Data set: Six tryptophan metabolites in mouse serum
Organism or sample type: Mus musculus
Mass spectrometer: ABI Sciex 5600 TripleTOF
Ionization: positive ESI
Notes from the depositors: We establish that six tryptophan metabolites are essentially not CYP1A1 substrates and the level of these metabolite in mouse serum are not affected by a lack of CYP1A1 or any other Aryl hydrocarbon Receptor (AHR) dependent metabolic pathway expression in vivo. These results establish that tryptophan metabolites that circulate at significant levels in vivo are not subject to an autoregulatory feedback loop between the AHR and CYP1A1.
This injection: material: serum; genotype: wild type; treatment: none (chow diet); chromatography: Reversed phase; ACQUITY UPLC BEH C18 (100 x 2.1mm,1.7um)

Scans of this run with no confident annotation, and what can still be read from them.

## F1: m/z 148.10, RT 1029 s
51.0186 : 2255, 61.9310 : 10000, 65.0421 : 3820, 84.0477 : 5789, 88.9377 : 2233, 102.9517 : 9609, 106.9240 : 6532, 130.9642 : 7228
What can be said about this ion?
Likely inorganic or metal-containing ion. This scan alone may not settle the call. (p = 0.78)

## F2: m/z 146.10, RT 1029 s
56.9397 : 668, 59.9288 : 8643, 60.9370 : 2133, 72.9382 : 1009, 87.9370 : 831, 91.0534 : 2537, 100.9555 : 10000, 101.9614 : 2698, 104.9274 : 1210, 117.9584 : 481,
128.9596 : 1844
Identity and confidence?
Likely inorganic or metal-containing ion. (p = 0.80)

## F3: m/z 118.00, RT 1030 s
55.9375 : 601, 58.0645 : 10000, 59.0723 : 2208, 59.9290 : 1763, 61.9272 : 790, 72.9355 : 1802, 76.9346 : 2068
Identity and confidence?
Likely inorganic or metal-containing ion. This scan alone may not settle the call. (p = 0.78)

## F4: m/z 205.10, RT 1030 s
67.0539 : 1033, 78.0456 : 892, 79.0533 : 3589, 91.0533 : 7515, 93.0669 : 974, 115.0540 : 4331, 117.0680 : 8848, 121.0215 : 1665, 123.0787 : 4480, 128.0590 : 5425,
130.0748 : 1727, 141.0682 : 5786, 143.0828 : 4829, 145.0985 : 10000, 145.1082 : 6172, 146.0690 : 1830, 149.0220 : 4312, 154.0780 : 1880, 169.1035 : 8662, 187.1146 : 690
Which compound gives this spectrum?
Small ions: 145.1082 C5H13N4O+, 115.0540 C9H7+, 67.0539 C5H7+. No formula scored well. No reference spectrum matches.

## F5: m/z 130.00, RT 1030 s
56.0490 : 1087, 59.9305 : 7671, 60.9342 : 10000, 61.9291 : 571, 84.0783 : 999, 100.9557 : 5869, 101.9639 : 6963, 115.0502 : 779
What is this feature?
Likely inorganic or metal-containing ion. (p = 0.80)

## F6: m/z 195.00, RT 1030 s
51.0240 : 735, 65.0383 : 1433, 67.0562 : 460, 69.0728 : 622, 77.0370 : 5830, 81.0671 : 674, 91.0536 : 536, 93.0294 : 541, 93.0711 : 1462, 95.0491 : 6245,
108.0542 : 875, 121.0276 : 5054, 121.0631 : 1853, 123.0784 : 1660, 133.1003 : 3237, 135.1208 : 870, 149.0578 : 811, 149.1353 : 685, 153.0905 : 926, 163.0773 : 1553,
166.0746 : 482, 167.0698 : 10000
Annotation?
No formula scored well. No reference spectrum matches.

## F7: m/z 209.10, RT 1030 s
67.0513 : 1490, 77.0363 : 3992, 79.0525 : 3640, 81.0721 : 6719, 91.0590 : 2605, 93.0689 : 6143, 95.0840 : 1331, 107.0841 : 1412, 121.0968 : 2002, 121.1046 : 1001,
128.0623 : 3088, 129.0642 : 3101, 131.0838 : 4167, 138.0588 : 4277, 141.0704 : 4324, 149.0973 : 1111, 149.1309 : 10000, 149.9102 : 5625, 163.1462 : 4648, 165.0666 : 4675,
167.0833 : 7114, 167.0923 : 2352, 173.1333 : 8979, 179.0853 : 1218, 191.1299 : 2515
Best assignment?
Likely inorganic or metal-containing ion. This scan alone may not settle the call. (p = 0.78)

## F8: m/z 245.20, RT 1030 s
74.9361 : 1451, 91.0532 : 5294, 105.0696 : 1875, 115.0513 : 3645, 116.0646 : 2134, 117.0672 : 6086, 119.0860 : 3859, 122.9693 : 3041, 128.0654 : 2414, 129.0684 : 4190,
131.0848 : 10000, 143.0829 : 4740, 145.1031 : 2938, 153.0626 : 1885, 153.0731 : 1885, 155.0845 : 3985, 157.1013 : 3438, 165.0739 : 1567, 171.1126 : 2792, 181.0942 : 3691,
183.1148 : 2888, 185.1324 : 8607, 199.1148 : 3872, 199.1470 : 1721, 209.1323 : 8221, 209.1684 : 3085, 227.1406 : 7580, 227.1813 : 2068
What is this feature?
Likely inorganic or metal-containing ion. This scan alone may not settle the call. (p = 0.78)

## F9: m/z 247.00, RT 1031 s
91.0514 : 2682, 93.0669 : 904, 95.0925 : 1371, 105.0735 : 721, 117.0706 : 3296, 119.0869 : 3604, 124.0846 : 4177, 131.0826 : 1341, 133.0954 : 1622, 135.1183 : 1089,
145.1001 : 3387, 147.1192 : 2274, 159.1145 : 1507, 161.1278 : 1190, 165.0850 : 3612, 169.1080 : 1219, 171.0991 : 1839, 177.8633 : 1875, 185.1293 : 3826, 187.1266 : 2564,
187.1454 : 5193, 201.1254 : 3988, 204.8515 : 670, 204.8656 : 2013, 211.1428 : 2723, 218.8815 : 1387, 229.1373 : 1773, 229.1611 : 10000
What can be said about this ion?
Likely inorganic or metal-containing ion. This scan alone may not settle the call. (p = 0.78)

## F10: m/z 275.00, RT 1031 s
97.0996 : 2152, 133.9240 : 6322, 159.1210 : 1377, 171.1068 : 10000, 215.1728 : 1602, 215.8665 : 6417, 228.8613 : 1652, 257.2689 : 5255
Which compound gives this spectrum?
Likely inorganic or metal-containing ion. This scan alone may not settle the call. (p = 0.78)

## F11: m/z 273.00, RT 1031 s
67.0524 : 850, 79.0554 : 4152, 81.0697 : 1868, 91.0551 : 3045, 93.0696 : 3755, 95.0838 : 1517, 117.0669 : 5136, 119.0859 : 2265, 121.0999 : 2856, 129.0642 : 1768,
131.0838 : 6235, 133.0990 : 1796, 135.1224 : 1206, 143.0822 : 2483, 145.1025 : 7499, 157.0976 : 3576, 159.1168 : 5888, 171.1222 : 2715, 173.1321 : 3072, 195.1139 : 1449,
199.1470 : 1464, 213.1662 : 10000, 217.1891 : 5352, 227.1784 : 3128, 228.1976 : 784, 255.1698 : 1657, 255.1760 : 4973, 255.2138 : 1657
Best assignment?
Likely inorganic or metal-containing ion. This scan alone may not settle the call. (p = 0.78)

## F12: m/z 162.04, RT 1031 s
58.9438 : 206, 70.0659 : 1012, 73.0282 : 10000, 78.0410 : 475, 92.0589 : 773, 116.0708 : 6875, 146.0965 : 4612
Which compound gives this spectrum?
Small ions: 73.0282 C3H5O2+. No formula scored well. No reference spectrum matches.

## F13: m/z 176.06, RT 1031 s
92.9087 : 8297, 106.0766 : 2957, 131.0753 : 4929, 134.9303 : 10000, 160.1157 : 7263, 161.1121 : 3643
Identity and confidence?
Likely inorganic or metal-containing ion. This scan alone may not settle the call. (p = 0.78)

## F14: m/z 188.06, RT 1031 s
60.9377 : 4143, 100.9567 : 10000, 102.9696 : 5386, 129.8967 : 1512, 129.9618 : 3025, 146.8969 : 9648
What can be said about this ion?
Likely inorganic or metal-containing ion. (p = 0.80)

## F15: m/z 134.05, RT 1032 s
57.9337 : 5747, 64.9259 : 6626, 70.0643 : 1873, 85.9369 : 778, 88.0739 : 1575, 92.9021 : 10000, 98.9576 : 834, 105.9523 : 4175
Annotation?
Likely inorganic or metal-containing ion. (p = 0.80)

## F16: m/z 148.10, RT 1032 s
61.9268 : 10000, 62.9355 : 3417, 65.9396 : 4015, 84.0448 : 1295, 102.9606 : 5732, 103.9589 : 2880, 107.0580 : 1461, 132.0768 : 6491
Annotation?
Likely inorganic or metal-containing ion. This scan alone may not settle the call. (p = 0.78)

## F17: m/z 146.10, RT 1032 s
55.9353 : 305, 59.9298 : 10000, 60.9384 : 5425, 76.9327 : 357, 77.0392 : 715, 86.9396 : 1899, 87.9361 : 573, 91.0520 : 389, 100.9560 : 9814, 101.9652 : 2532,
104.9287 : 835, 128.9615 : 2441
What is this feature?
Likely inorganic or metal-containing ion. (p = 0.80)

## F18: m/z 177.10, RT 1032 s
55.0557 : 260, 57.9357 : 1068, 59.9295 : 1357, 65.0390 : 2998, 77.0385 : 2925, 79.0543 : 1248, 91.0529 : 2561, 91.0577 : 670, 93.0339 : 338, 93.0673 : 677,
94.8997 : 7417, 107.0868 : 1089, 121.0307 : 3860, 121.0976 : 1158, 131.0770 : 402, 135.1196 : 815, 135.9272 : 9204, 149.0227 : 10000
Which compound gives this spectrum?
Small ions: 121.0976 C4H13N2O2+, 79.0543 C6H7+, 65.0390 C5H5+. No formula scored well. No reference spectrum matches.

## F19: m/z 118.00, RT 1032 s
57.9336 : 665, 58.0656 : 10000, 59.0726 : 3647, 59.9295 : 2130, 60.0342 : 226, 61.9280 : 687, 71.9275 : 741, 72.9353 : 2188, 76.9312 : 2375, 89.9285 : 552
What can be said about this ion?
Likely inorganic or metal-containing ion. This scan alone may not settle the call. (p = 0.78)
